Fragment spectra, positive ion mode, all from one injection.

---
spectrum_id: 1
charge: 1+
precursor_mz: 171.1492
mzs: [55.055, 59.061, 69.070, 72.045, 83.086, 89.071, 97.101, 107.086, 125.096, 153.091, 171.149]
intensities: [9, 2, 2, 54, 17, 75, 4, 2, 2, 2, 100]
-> Likely formula C9H18N2O ([M+H]+, ion C9H19N2O+). Retention 6.6 min.
Fragment ions: 171.149 precursor; 97.101 C7H13+; 89.071 C3H9N2O+; 83.086 C6H11+; 72.045 C3H6NO+; 55.055 C4H7+
Structure candidates for C9H18N2O [M+H]+, most likely first: 3-Cyclohexyl-1,1-dimethylurea, CN(C)C(=O)NC1CCCCC1, p=28%; something else, p=72%

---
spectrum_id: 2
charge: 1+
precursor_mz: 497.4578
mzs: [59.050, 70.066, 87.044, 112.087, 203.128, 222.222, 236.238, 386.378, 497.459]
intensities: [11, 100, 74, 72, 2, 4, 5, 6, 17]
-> Small ions: 87.044 C4H7O2+, 70.066 C4H8N+, 59.050 C3H7O+. Often a marker: 70.066 (proline immonium); isomers are possible. Formula: undetermined. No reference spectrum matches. Retention 6.7 min.

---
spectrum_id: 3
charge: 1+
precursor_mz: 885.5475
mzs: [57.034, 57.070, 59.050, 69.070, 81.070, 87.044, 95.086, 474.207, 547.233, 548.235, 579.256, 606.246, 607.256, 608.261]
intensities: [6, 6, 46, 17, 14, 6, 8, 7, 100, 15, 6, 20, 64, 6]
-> Tentatively the lipid PI 36:2 (C45H83O13P, [M+Na]+). Retention 6.8 min.
Fragment ions: 95.086 C7H11+; 87.044 C4H7O2+; 81.070 C6H9+; 69.070 C5H9+; 59.050 C3H7O+; 57.070 C4H9+; 57.034 C3H5O+

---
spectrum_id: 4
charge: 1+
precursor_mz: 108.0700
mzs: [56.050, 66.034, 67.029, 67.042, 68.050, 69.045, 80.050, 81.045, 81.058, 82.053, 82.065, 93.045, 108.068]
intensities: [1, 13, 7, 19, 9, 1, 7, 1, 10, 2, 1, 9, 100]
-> Small ions: 93.045 C5H5N2+, 81.045 C4H5N2+, 80.050 C5H6N+, 68.050 C4H6N+, 67.029 C3H3N2+, 66.034 C4H4N+. Formula: undetermined. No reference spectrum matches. Retention 6.8 min.

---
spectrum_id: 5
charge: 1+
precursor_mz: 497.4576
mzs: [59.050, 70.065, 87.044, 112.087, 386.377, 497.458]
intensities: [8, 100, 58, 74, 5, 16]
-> Small ions: 87.044 C4H7O2+, 70.065 C4H8N+, 59.050 C3H7O+. Often a marker: 70.065 (proline immonium); isomers are possible. Formula: undetermined. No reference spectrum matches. Retention 6.9 min.

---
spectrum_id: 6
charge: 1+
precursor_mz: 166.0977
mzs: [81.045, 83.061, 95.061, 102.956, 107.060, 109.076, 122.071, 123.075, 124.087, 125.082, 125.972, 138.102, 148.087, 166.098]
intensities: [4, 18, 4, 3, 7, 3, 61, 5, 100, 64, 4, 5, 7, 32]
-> Likely formula C8H11N3O ([M+H]+, ion C8H12N3O+). Retention 6.7 min.
Fragment ions: 166.098 precursor; 148.087 C8H10N3+; 138.102 C7H12N3+; 124.087 C6H10N3+; 122.071 C6H8N3+; 107.060 C6H7N2+; 83.061 C4H7N2+
Structure candidates for C8H11N3O [M+H]+, most likely first: N-[(2-methylpyrimidin-4-yl)methyl]acetamide, CC(=O)NCc1ccnc(C)n1, p=5%; CC(=O)Cc1cnc(C)nc1N (in silico), p=5%; Cc1ncc(CCC=O)c(N)n1 (in silico), p=3%; something else, p=87%

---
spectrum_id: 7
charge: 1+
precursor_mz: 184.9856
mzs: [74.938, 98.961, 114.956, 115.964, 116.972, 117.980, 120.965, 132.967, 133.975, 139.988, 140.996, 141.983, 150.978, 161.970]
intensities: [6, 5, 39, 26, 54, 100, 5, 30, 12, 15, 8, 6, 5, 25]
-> Likely inorganic or metal-containing ion. Retention 6.6 min.

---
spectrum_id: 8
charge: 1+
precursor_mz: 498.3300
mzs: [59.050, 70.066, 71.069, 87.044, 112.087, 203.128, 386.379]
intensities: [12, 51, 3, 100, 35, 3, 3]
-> Ion formula probably C23H48NO10+. This scan alone may not settle the call. Retention 6.6 min.
Fragment ions: 87.044 C4H7O2+; 59.050 C3H7O+

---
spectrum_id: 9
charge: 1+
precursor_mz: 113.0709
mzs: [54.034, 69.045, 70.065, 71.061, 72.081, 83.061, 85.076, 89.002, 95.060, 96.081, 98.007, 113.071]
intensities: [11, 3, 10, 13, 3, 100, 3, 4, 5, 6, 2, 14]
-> Likely formula C5H8N2O ([M+H]+, ion C5H9N2O+). Retention 6.9 min.
Fragment ions: 113.071 precursor; 95.060 C5H7N2+; 83.061 C4H7N2+; 71.061 C3H7N2+; 70.065 C4H8N+; 54.034 C3H4N+

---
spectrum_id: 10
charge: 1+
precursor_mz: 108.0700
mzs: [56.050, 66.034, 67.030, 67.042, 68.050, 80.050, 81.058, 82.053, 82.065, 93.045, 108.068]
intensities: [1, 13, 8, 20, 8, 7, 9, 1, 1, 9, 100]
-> Small ions: 93.045 C5H5N2+, 80.050 C5H6N+, 68.050 C4H6N+, 67.030 C3H3N2+, 66.034 C4H4N+. Formula: undetermined. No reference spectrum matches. Retention 6.7 min.

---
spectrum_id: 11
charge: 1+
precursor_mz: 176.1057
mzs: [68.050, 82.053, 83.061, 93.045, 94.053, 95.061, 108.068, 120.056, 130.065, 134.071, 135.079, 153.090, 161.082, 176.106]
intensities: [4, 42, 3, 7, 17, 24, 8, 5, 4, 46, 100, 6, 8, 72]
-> Ion formula probably C9H15NNaO+. This ion alone may not settle the call. Retention 6.8 min.
Fragment ions: 176.106 precursor; 135.079 C7H12NaO+; 68.050 C4H6N+

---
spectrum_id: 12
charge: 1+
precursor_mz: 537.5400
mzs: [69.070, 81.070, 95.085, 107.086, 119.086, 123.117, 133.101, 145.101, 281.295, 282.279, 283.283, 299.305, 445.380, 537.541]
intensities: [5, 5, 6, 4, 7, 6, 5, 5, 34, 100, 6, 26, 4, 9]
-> [M+H]+ of C34H68N2O2; a weak lead is N-[2-(hexadecanoylamino)ethyl]hexadecanamide, CCCCCCCCCCCCCCCC(=O)NCCNC(=O)CCCCCCCCCCCCCCC or something close to it. Retention 6.6 min.
Fragment ions: 537.541 precursor; 299.305 C18H39N2O+; 282.279 C18H36NO+; 281.295 C18H37N2+; 145.101 C11H13+; 123.117 C9H15+; 119.086 C9H11+; 95.085 C7H11+; 81.070 C6H9+; 69.070 C5H9+
Structure candidates for C34H68N2O2 [M+H]+, most likely first: N-[2-(hexadecanoylamino)ethyl]hexadecanamide, CCCCCCCCCCCCCCCC(=O)NCCNC(=O)CCCCCCCCCCCCCCC, p=69%; something else, p=31%

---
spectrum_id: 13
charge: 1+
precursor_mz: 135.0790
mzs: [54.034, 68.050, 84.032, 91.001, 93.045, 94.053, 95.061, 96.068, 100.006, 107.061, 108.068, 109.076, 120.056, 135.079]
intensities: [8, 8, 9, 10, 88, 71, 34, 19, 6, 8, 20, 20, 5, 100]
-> Losses from the precursor: HCN to 108.068. Small ions: 107.061 C6H7N2+, 95.061 C5H7N2+, 93.045 C5H5N2+, 68.050 C4H6N+. Formula: undetermined. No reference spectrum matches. Retention 6.6 min.

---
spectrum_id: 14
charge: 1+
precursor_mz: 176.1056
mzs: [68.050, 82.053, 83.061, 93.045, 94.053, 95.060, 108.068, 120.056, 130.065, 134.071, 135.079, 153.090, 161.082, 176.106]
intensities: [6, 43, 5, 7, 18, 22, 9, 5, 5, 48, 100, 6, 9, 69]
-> Ion formula probably C9H15NNaO+. This ion alone may not settle the call. Retention 6.6 min.
Fragment ions: 176.106 precursor; 135.079 C7H12NaO+; 68.050 C4H6N+

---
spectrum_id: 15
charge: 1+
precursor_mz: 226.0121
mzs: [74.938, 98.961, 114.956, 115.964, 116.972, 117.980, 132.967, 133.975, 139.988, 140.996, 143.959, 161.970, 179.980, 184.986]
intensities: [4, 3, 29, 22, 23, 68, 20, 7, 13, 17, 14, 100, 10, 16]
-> Likely inorganic or metal-containing ion. Retention 6.9 min.

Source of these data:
Source: Homo sapiens
Mass spectrometer: Q Exactive
Study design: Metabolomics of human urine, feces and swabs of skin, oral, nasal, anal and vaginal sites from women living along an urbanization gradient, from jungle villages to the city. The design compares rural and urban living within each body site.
Material: feces
Extract: ethanol-water (9:1)
Clinical group: healthy
Method: C18 positive ESI, Q Exactive
Project: Amerindians UrbanizationGradient
